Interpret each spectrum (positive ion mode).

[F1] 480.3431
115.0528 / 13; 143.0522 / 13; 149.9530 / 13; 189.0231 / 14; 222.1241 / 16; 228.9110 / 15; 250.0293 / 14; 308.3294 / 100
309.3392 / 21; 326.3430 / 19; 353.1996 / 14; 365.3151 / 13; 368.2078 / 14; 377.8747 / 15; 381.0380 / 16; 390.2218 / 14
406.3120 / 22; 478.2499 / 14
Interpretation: Best ion formula, uncertain: C24H51NO6P+. This scan alone may not settle the call. Elutes at 7.3 min.
Fragment ions: 115.0528: C9H7+; 222.1241: C9H21NO3P+; 308.3294: C21H42N+; 326.3430: C21H44NO+; 365.3151: C20H46O3P+

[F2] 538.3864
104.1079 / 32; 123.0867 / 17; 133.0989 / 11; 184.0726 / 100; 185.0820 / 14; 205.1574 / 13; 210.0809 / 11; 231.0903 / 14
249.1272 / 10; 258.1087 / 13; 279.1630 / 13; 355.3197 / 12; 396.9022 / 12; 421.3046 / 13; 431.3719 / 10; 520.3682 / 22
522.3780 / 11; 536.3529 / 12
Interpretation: A weak lead: LPC 19:0, C27H56NO7P, [M+H]+. Elutes at 7.1 min.
Fragment ions: 104.1079: C5H14NO+; 184.0726: C5H15NO4P+; 185.0820: C9H13O4+; 205.1574: C14H21O+; 258.1087: C8H21NO6P+; 355.3197: C22H43O3+; 421.3046: C22H46O5P+

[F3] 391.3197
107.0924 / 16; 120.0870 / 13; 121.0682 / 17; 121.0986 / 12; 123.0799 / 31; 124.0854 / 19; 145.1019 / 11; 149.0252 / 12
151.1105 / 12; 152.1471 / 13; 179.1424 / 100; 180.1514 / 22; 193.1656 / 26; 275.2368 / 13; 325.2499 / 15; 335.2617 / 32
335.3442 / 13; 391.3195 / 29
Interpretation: Best ion formula, uncertain: C25H43O3+. The call may need more than this one scan. Elutes at 8.6 min.
Fragment ions: 123.0799: C8H11O+; 145.1019: C11H13+; 151.1105: C10H15O+; 179.1424: C12H19O+; 275.2368: C19H31O+; 325.2499: C23H33O+ (loss of C2H10O2); 335.2617: C21H35O3+ (loss of C4H8); 391.3195: precursor

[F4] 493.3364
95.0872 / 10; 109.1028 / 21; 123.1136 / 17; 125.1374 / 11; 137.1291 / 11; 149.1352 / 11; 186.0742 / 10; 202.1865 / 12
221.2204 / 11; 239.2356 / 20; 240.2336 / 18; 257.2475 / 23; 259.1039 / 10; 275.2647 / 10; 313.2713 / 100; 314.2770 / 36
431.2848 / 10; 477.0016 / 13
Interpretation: A weak lead: MGMG 16:0, C25H48O9, [M+H]+. Elutes at 6.6 min.
Fragment ions: 95.0872: C7H11+; 109.1028: C8H13+; 239.2356: C16H31O+; 257.2475: C16H33O2+; 259.1039: C8H19O9+; 313.2713: C19H37O3+

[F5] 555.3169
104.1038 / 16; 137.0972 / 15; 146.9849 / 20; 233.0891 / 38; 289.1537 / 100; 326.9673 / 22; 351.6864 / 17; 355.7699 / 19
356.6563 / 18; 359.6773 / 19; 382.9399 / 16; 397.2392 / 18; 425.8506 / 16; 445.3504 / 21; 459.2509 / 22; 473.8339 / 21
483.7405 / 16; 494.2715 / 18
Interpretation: Best ion formula, uncertain: C24H54NaO8P2+. This scan alone may not settle the call. Elutes at 6.2 min.

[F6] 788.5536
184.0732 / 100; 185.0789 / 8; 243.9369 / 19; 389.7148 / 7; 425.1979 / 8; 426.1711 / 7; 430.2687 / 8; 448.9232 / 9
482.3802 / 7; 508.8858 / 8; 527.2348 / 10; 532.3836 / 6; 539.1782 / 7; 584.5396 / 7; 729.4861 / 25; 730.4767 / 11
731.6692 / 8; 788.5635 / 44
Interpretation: Best ion formula, uncertain: C44H80NNaO7P+. Another ion of the same compound would help confirm this. Elutes at 8.6 min.
Fragment ions: 532.3836: C30H56NNaO3P+; 729.4861: C41H71NaO7P+ (loss of C3H9N); 730.4767: C40H70NNaO7P+ (loss of C4H10); 788.5635: precursor

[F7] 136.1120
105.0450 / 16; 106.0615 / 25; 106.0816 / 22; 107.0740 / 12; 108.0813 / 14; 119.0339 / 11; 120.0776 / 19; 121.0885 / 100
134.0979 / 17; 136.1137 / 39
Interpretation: Best ion formula, uncertain: C9H14N+. This scan alone may not settle the call. Elutes at 6.4 min.
Fragment ions: 108.0813: C7H10N+ (loss of C2H4); 136.1137: precursor

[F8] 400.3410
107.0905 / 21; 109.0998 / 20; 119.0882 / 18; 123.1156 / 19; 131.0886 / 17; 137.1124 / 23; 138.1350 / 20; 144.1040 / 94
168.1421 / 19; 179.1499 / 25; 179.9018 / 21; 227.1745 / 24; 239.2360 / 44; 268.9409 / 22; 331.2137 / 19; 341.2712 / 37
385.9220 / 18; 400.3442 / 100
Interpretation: Best ion formula, uncertain: C23H46NO4+. Some main peaks are unassigned, so the spectrum may be mixed. Elutes at 6.4 min.

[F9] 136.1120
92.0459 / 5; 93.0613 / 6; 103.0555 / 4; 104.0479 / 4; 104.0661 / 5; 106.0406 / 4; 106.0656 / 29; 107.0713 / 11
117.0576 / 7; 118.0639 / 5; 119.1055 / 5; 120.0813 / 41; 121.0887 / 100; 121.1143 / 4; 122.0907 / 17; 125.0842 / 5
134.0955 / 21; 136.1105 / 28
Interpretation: Best ion formula, uncertain: C9H14N+. This scan alone may not settle the call. Elutes at 9.2 min.
Fragment ions: 106.0656: C7H8N+ (loss of C2H6); 120.0813: C8H10N+ (loss of CH4); 136.1105: precursor

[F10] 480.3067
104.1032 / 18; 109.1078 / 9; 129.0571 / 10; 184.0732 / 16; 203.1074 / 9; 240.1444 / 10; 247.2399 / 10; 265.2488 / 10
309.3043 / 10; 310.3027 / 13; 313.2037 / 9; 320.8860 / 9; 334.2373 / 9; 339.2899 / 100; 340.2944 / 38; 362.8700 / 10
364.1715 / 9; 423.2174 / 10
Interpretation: Best ion formula, uncertain: C23H47NO7P+. Elutes at 6.6 min.
Fragment ions: 184.0732: C5H15NO4P+; 203.1074: C13H15O2+; 247.2399: C18H31+; 334.2373: C20H32NO3+; 339.2899: C21H39O3+

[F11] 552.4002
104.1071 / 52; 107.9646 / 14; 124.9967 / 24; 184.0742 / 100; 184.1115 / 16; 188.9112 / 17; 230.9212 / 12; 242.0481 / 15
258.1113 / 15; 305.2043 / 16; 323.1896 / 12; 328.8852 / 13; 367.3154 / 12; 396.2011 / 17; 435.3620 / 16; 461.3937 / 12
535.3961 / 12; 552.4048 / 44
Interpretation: A weak lead: LPC 20:0, C28H58NO7P, [M+H]+. Elutes at 7.4 min.
Fragment ions: 104.1071: C5H14NO+; 435.3620: C24H52O4P+; 552.4048: precursor

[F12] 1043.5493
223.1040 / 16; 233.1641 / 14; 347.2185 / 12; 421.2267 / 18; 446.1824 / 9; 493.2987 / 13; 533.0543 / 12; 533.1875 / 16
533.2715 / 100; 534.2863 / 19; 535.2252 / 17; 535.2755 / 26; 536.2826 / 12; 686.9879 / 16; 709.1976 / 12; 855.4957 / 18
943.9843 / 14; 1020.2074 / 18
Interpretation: Best ion formula, uncertain: C54H84NaO18+. Another ion of the same compound would help confirm this. Some main peaks are unassigned, so the spectrum may be mixed. Elutes at 5.7 min.

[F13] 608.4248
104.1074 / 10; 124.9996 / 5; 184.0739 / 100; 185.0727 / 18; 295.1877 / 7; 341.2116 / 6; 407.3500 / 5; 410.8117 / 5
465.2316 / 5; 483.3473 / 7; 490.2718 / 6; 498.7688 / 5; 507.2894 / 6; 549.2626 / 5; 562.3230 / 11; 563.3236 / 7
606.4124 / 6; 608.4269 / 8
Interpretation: Likely the lipid PC 23:0 (C31H62NO8P, [M+H]+). Elutes at 6.8 min.
Fragment ions: 104.1074: C5H14NO+; 124.9996: C2H6O4P+; 295.1877: C17H27O4+; 341.2116: C15H34O6P+; 407.3500: C26H47O3+; 483.3473: C24H52O7P+; 608.4269: precursor

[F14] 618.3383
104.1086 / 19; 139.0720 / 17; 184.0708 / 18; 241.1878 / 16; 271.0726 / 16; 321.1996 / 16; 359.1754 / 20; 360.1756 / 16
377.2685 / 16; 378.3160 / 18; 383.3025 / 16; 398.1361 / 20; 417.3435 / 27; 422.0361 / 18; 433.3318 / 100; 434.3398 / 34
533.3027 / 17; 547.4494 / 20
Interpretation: Best ion formula, uncertain: C30H53NO10P+. Elutes at 5.9 min.
Fragment ions: 104.1086: C5H14NO+; 360.1756: C13H31NO8P+; 377.2685: C23H37O4+; 433.3318: C27H45O4+; 434.3398: C23H49NO4P+

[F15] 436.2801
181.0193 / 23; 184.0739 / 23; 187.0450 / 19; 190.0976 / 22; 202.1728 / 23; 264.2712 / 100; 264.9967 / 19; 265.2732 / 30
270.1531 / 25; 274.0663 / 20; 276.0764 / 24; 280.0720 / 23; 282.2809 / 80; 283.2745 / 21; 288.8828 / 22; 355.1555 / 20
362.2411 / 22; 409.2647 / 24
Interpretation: Best ion formula, uncertain: C21H43NO6P+. This scan alone may not settle the call. Elutes at 6.1 min.

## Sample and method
Organism: Acropora yongei
MS platform: maXis
Method: C18 UPLC, positive ESI, maXis Q-TOF
Extract: 70% methanol
Material: coral tissue extract
Title: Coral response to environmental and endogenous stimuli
